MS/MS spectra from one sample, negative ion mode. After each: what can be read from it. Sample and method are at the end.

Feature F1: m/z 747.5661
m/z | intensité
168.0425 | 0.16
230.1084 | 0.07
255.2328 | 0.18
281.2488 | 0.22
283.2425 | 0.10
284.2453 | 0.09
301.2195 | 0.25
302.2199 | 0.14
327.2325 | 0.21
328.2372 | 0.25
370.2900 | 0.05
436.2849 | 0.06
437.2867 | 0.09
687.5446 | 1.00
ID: Tentative composition C40H80N2O8P-. Confidence 0.73. The spectrum may be mixed. Eluted at 527 s. Energy setting: 25.
Peaks:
168.0425 = C4H11NO4P-
255.2328 = C16H31O2-
281.2488 = C18H33O2-
283.2425 = C21H31-
327.2325 = C22H31O2-
687.5446 = C38H76N2O6P- loss of C2H4O2

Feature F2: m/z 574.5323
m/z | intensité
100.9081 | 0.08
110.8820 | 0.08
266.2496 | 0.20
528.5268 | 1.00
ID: Likely inorganic or metal-containing ion. Confidence 0.65. Eluted at 530 s. Energy setting: 25.

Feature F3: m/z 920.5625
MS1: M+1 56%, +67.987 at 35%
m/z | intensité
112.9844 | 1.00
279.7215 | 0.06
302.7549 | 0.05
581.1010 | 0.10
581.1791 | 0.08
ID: Tentative composition C48H84NNaO12P-. This ion alone may not settle the call. Eluted at 527 s. Energy setting: 25.

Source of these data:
Organism: Homo sapiens
Mass spectrometer: Thermo Q Exactive Orbitrap
Strain: RCC4
Medium: DMEM with 10% fetal bovine serum
Genotype: STBD1 knockdown (shSTBD1)
Method: negative ion mode
Material: renal cancer cells
Extract: methanol-chloroform lipid extraction
Title: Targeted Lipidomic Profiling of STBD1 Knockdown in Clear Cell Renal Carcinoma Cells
